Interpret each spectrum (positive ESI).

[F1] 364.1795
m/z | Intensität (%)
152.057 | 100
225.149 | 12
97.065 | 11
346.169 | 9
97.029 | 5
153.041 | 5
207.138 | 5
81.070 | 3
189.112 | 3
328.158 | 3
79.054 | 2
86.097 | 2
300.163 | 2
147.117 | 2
Low-mass fragments fit 97.065 C6H9O+, 97.029 C5H5O2+. tR 8.3 min.

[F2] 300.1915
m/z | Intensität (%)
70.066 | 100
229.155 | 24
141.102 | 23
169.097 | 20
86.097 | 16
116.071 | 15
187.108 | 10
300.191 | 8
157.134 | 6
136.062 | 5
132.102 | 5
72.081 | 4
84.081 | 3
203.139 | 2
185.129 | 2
Assigned ions: 229.155 C11H21N2O3+, 70.066 C4H8N+. Tentatively Ala-Pro-Ile, CCC(C)C(NC(=O)C1CCCN1C(=O)C(C)N)C(=O)O or a related isomer (C14H25N3O4, [M+H]+). tR 7.6 min.

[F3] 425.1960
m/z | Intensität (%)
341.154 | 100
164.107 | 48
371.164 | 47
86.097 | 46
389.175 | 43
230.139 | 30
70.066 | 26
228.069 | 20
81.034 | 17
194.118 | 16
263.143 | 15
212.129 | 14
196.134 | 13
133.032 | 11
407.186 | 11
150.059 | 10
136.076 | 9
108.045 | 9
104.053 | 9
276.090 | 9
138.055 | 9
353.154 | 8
Main product ions: 371.164 C17H27N2O5S+, 341.154 C16H25N2O4S+, 164.107 C10H14NO+, 86.097 C5H12N+. Tentative composition C17H33N2O8S+. tR 7.6 min.

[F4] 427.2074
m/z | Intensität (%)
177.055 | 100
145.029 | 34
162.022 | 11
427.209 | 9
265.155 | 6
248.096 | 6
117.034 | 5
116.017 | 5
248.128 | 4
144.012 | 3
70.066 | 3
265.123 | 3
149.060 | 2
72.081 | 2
C20H31N2O8+; most likely C20H30N2O8 as [M+H]+. No structure assigned. Likely class: Cinnamic acids and derivatives. tR 7.4 min.
Candidates for C20H30N2O8 [M+H]+, with the chance of each: COc1cc(C=CC(=O)NCCCCNCC(=O)C(O)C(O)C(O)CO)ccc1O (in silico): 21%; none of these: 79%

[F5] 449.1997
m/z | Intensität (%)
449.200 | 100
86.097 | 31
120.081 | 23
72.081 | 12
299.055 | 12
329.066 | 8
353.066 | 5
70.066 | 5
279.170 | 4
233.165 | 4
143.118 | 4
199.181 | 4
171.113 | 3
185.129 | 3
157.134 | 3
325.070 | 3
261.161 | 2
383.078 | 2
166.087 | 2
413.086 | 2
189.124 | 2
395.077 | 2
Low-mass fragments fit 120.081 C8H10N+, 86.097 C5H12N+, 72.081 C4H10N+. Often a marker: 120.081 (phenylalanine immonium), 86.097 (leucine or isoleucine immonium); isomers are possible. tR 8.4 min.

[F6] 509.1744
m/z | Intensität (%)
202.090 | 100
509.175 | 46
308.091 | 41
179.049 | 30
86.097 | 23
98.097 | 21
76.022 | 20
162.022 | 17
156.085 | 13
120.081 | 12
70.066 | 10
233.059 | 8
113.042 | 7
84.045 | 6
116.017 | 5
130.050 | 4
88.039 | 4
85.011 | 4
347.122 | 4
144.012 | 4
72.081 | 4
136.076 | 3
Ranked ion formulas (unconfirmed): C27H29N2O6S+ 0.61. The first would be C27H28N2O6S as [M+H]+. If C27H29N2O6S+: fragments: 308.091 C18H14NO4+, 202.090 C9H16NO2S+, 98.097 C6H12N+, 86.097 C5H12N+. tR 8.1 min.

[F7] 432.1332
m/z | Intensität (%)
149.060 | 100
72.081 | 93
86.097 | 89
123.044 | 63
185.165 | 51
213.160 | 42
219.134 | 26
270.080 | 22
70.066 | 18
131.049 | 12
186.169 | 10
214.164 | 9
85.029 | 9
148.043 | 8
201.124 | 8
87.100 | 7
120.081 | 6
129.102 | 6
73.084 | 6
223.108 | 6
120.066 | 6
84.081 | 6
Tentative composition C18H26NO9S+. tR 7.6 min.

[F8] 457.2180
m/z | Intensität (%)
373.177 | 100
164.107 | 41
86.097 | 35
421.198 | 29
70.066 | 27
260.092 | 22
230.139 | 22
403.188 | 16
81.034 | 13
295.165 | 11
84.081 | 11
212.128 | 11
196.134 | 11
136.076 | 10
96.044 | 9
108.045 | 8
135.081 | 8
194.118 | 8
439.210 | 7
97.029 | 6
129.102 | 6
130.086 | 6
Assigned ions: 373.177 C20H25N2O5+, 164.107 C10H14NO+, 86.097 C5H12N+. C21H33N2O9+; most likely C21H32N2O9 as [M+H]+. No structure assigned. Likely class: Carboxylic acids and derivatives. tR 7.5 min.

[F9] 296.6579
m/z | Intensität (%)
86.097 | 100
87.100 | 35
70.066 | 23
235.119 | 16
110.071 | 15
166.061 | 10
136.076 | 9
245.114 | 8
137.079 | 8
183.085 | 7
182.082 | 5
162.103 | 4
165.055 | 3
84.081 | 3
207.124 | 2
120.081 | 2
Low-mass fragments fit 86.097 C5H12N+, 70.066 C4H8N+. Often a marker: 86.097 (leucine or isoleucine immonium), 70.066 (proline immonium); isomers are possible. tR 7.5 min.

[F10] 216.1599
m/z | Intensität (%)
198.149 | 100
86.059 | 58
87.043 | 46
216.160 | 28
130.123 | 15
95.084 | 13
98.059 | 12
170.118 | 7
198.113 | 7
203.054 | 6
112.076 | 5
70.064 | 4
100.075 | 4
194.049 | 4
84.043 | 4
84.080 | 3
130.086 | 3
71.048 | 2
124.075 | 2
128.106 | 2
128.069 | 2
Composition C11H22NO3+; not identified further. This scan alone may not settle the call. tR 7.8 min.

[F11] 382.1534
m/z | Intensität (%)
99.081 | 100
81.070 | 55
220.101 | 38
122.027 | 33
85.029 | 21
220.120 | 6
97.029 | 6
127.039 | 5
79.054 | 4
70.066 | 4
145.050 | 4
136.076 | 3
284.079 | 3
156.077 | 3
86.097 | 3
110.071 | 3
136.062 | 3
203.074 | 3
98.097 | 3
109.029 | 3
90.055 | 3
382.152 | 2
C15H28NO8S+; most likely C15H27NO8S as [M+H]+. No structure assigned. tR 7.4 min.

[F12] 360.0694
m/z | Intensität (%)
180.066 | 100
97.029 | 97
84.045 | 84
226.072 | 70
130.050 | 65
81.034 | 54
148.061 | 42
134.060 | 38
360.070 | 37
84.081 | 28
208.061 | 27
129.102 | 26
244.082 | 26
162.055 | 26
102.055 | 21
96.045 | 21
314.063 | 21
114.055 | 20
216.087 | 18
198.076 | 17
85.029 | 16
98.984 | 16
C10H19NO11P+; most likely C10H18NO11P as [M+H]+. No structure assigned. tR 4.3 min.
Candidates for C10H18NO11P [M+H]+, with the chance of each: O=C(O)CCC(NCC(=O)C(O)C(O)COP(=O)(O)O)C(=O)O (in silico): 11%; NC(CCC(=O)O)C(=O)C(=O)C(O)C(O)C(O)COP(=O)(O)O: 3%; none of these: 86%

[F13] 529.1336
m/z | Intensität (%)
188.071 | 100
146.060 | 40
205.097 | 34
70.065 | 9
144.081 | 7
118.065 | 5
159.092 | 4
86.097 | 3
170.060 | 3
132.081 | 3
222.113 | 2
Ranked ion formulas (unconfirmed): C18H29N2O14S+ 0.12; C20H26N4O11P+ 0.09. Low-mass fragments fit 144.081 C10H10N+, 118.065 C8H8N+, 70.065 C4H8N+. tR 7.5 min.

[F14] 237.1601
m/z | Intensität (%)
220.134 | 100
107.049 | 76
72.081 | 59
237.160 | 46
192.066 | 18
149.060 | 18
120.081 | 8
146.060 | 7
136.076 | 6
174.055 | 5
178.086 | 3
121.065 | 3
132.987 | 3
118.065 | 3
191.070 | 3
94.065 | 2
Likely N-(4-aminobutyl)-3-(4-hydroxyphenyl)propanimidic acid, NCCCCNC(=O)CCc1ccc(O)cc1 (C13H20N2O2, [M+H]+). Likely class: Phenols. tR 4.4 min.
Candidates for C13H20N2O2 [M+H]+, with the chance of each: N-(4-aminobutyl)-3-(4-hydroxyphenyl)propanimidic acid, NCCCCNC(=O)CCc1ccc(O)cc1: 75%; none of these: 25%

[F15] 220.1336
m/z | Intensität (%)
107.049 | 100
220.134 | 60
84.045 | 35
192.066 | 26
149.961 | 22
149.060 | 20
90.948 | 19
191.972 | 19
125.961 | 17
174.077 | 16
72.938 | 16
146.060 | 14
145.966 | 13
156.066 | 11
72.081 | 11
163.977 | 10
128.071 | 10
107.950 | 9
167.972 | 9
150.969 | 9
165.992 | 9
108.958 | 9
Tentative composition C13H18NO2+. tR 5.0 min.

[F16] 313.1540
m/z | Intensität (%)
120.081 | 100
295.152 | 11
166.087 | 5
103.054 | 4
Tentatively Phe-Phe, NC(Cc1ccccc1)C(=O)NC(Cc1ccccc1)C(=O)O or a related isomer (C18H20N2O3, [M+H]+). This scan alone may not settle the call. tR 8.2 min.
Candidates for C18H20N2O3 [M+H]+, with the chance of each: Phe-Phe, NC(Cc1ccccc1)C(=O)NC(Cc1ccccc1)C(=O)O: 35%; 2-[(4-ethylphenyl)carbamoylamino]-3-phenylpropanoic acid, CCc1ccc(NC(=O)NC(Cc2ccccc2)C(=O)O)cc1: 4%; Cc1ccc(NC(=O)NC(Cc2ccccc2)C(=O)O)cc1C: 3%; none of these: 58%

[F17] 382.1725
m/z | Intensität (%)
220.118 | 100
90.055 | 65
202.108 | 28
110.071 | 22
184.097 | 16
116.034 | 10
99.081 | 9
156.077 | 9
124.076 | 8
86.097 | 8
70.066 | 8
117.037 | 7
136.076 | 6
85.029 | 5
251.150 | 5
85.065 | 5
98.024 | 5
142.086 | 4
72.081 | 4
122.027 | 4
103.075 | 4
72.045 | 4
Tentatively CC(C)(COC1OC(CO)C(O)C(O)C1O)C(O)C(=O)NCCC(=O)O or a related isomer (C15H27NO10, [M+H]+). Likely class: Fatty Acyls. tR 7.5 min.
Candidates for C15H27NO10 [M+H]+, with the chance of each: CC(C)(COC1OC(CO)C(O)C(O)C1O)C(O)C(=O)NCCC(=O)O: 22%; none of these: 78%

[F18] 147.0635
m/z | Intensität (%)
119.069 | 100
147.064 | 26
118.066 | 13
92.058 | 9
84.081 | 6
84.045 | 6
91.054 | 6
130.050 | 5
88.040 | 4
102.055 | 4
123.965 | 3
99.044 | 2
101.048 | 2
Composition C9H8NO+; not identified further. What was isolated is the M+1 isotope of that ion. tR 7.5 min.

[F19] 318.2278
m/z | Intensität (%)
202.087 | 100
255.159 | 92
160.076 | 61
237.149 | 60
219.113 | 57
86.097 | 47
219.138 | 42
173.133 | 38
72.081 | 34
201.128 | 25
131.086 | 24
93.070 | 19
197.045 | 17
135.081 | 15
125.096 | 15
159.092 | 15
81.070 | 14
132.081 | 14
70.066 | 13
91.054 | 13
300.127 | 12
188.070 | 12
Tentative composition C16H32NO5+. This scan alone may not settle the call. tR 8.4 min.

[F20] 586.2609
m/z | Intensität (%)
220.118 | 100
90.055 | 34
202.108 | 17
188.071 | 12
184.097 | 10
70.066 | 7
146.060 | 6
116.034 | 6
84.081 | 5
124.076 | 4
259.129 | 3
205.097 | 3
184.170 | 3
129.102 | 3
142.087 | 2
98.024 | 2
Ranked ion formulas (unconfirmed): C26H40N3O12+ 0.13. Low-mass fragments fit 116.034 C4H6NO3+, 90.055 C3H8NO2+, 70.066 C4H8N+. tR 7.5 min.

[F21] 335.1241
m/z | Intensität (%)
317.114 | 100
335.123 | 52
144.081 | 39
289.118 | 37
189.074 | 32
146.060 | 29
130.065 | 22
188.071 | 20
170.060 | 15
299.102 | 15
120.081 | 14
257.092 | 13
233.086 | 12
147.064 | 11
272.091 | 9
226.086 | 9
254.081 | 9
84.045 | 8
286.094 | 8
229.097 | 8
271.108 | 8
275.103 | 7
Tentatively O=C(CCC(O)C(=O)O)NC(Cc1c[nH]c2ccccc12)C(=O)O or a related isomer (C16H18N2O6, [M+H]+). tR 8.3 min.
Candidates for C16H18N2O6 [M+H]+, with the chance of each: O=C(CCC(O)C(=O)O)NC(Cc1c[nH]c2ccccc12)C(=O)O: 7%; O=C(O)CCC(NC(Cc1c[nH]c2ccccc12)C(=O)O)C(=O)O: 6%; none of these: 87%

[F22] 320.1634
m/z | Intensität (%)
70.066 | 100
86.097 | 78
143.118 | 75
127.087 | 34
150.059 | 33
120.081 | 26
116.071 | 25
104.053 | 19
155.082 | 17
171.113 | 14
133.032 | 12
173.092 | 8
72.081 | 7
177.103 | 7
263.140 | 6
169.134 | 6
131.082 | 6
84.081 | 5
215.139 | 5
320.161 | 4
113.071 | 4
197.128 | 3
Main product ions: 143.118 C7H15N2O+, 127.087 C6H11N2O+, 86.097 C5H12N+, 70.066 C4H8N+. Tentative composition C16H22N3O4+. tR 7.8 min.
Candidates for C16H21N3O4 [M+H]+, with the chance of each: Pro-Gly-Phe, O=C(CNC(=O)C1CCCN1)NC(Cc1ccccc1)C(=O)O: 13%; Phe-Pro-Gly, NC(Cc1ccccc1)C(=O)N1CCCC1C(=O)NCC(=O)O: 8%; Gly-Pro-Phe, NCC(=O)N1CCCC1C(=O)NC(Cc1ccccc1)C(=O)O: 6%; none of these: 73%

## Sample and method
Source: Solanum lycopersicum
MS platform: Q Exactive
Material: Seed
Method: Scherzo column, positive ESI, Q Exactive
Extract: methanol-water (1:1)
Project: Tomato Endophyte Positive Mode
Accession: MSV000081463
